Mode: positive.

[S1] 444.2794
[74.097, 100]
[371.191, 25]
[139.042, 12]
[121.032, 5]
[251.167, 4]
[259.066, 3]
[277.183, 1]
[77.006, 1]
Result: Low-mass fragments fit 74.097 C4H12N+. Eluted at 850 s.

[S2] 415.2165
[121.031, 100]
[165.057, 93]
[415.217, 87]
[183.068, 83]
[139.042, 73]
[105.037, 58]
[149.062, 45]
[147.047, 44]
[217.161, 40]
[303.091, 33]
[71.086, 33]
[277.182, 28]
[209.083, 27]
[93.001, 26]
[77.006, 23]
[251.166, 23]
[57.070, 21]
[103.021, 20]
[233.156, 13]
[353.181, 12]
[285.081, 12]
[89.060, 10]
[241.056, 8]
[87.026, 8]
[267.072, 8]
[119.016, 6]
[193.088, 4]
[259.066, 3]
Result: Low-mass fragments fit 89.060 C4H9O2+, 71.086 C5H11+, 57.070 C4H9+. Eluted at 855 s.

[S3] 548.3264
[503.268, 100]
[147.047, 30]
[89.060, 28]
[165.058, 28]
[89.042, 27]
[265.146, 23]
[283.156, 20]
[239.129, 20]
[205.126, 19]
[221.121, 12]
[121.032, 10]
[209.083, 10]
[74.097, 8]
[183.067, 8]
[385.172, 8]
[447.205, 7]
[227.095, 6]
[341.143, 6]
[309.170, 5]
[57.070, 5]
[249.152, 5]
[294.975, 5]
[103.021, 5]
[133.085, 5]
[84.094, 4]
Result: Low-mass fragments fit 89.060 C4H9O2+, 74.097 C4H12N+. Eluted at 868 s.

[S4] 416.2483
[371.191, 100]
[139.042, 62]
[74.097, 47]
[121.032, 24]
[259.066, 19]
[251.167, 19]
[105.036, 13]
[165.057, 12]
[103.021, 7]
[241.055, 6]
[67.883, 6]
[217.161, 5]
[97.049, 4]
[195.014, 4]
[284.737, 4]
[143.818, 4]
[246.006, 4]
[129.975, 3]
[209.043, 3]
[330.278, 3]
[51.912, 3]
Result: Precursor loses C2H7N to 371.191. Low-mass fragments fit 74.097 C4H12N+. Eluted at 850 s.

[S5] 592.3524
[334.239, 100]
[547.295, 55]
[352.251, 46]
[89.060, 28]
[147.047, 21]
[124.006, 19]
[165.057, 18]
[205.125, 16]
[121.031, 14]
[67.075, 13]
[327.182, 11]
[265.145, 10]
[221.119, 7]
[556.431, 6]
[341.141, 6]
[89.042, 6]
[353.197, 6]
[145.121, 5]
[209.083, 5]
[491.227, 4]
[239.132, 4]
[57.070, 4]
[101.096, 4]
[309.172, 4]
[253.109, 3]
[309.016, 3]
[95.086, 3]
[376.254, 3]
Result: Precursor loses C2H7N to 547.295. Low-mass fragments fit 89.060 C4H9O2+. Eluted at 873 s.

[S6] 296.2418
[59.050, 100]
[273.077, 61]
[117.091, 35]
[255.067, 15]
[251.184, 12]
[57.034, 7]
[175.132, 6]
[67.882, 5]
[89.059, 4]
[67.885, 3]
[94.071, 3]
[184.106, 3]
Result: Precursor loses C2H7N to 251.184. Fragment formulas: 251.184 C12H27O5+, 117.091 C6H13O2+, 59.050 C3H7O+, 57.034 C3H5O+. Best ion formula, uncertain: C14H34NO5+. Estimated probability 0.66. Eluted at 869 s.
Candidates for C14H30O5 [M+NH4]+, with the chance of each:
  CCOCC(C)OCC(C)OCC(C)OCC(C)O 0.36
  2-[2-[2-(2-ethoxypropoxy)propoxy]propoxy]propan-1-ol, CCOC(C)COC(C)COC(C)COC(C)CO 0.12
  none of these 0.52

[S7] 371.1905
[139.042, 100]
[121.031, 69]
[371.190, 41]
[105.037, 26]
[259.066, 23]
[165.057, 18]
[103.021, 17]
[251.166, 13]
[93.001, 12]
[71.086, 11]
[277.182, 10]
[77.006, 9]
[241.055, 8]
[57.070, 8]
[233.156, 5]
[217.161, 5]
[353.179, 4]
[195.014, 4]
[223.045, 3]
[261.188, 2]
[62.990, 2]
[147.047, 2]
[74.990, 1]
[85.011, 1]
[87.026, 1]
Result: Best ion formula, uncertain: C16H35O5S2+. Estimated probability 0.51. Eluted at 849 s.

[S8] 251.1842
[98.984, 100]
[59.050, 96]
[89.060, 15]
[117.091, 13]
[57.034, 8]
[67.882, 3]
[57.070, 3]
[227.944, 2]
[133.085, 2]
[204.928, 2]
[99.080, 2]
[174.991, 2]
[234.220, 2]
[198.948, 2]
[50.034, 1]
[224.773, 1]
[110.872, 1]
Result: Composition C12H27O5+; not identified further. Likely class: Organooxygen compounds. Estimated probability 0.96. Eluted at 867 s.

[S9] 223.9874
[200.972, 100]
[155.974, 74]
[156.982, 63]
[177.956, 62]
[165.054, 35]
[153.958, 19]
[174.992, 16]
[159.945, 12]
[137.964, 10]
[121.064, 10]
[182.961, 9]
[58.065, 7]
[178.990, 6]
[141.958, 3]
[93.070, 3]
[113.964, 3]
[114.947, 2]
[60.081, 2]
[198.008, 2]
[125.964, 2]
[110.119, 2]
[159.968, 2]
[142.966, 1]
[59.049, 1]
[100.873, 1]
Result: Likely inorganic or metal-containing ion. Estimated probability 0.80. Eluted at 864 s.

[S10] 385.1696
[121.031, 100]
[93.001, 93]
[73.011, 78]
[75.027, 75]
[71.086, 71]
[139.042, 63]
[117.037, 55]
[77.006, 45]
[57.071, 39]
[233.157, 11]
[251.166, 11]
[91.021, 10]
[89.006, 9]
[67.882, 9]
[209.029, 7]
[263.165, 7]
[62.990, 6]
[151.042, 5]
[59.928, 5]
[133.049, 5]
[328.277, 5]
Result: Low-mass fragments fit 133.049 C5H9O4+, 71.086 C5H11+. Eluted at 862 s.

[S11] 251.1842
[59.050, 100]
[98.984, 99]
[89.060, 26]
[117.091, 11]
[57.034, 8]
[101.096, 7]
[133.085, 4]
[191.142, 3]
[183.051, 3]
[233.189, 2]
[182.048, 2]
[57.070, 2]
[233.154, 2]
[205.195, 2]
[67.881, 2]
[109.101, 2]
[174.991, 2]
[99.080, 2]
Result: Fragments: 89.060 C4H9O2+, 59.050 C3H7O+. [M+H]+ of C12H26O5; a weak lead is Tetrapropylene glycol, CC(O)COC(C)COC(C)COC(C)CO or something close to it. Likely class: Organooxygen compounds. Estimated probability 0.51. Eluted at 845 s.
Candidates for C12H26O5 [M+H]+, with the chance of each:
  Tetrapropylene glycol, CC(O)COC(C)COC(C)COC(C)CO 0.41
  3-[3-[3-(3-hydroxypropoxy)propoxy]propoxy]propan-1-ol, OCCCOCCCOCCCOCCCO 0.10
  CC(O)COCC(C)OC(C)COCC(C)O 0.06
  CC(O)COC(C)COCC(C)OCC(C)O 0.06
  1-[2-[2-(2-hydroxypropoxy)propoxy]propoxy]propan-2-ol, CC(O)COCC(C)OCC(C)OCC(C)O 0.06
  none of these 0.31

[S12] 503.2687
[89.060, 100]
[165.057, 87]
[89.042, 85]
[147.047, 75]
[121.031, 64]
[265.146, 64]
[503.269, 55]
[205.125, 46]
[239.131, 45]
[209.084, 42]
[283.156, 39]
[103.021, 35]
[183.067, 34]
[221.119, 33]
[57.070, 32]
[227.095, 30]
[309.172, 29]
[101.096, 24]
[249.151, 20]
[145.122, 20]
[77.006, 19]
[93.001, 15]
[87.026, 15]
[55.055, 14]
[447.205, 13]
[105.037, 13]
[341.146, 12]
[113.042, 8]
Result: Low-mass fragments fit 145.122 C8H17O2+, 101.096 C6H13O+, 89.060 C4H9O2+. Eluted at 868 s.

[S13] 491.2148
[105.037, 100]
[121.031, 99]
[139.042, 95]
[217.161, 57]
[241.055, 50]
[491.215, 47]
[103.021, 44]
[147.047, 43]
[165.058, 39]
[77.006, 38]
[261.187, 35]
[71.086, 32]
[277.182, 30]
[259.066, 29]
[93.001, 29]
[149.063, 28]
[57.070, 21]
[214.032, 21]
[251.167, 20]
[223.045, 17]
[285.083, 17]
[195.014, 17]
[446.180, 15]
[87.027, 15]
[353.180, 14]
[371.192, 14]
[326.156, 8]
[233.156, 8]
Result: Low-mass fragments fit 71.086 C5H11+, 57.070 C4H9+. Tentative formulas, best first: C20H35N4O8S+ 0.11. Eluted at 821 s.

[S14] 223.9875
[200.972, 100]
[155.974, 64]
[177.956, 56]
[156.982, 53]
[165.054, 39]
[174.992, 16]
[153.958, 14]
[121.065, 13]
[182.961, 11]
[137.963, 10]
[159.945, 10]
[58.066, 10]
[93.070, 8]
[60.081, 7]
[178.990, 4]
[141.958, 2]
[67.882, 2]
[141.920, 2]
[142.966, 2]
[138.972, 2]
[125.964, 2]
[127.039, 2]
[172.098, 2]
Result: Likely inorganic or metal-containing ion. Estimated probability 0.80. Eluted at 833 s.

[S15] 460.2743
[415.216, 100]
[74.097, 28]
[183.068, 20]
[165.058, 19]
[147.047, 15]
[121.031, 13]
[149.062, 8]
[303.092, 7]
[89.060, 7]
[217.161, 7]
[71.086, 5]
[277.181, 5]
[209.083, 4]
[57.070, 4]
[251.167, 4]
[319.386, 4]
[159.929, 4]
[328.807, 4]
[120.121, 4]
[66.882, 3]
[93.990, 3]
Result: Low-mass fragments fit 89.060 C4H9O2+, 74.097 C4H12N+. Eluted at 855 s.

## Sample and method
Sample origin: Arcticibacterium luteifluviistationis
Acquired on: Q Exactive Plus
Study design: Metabolite extracts of marine bacterial isolates from the Wadden Sea were submitted as reference data for microbeMASST. Each run is a different bacterial isolate, with no treatment comparison.
Preparation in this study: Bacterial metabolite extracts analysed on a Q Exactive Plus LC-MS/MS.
Sample metadata: material: bacterial metabolite extract; setting: Wadden Sea isolate
Project: microbeMASST submission MPI Bremen
Accession: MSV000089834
